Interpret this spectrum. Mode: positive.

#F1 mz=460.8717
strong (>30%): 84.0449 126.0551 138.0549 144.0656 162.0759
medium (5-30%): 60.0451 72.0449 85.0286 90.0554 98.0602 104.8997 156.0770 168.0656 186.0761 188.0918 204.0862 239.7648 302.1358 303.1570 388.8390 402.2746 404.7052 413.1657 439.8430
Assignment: By mass alone: 168.0656 C8H10NO3+, 156.0770 C6H10N3O2+, 144.0656 C6H10NO3+, 138.0549 C7H8NO2+, 126.0551 C6H8NO2+, 98.0602 C5H8NO+, 90.0554 C3H8NO2+, 85.0286 C4H5O2+, 84.0449 C4H6NO+, 72.0449 C3H6NO+, 60.0451 C2H6NO+. tR 8.2 min.

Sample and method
Sample origin: Clostridium difficile
Instrument: UHPLC dionex 3000- qExactive Focus
Time: 6 h exponential growth
Medium: sporulation medium
Genotype: csfV ΔpgdA ΔpgdB triple mutant
Strain: 630Δerm
Material: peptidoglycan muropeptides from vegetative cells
Study: 2020 LCMS CdifficilePGs deacetylation
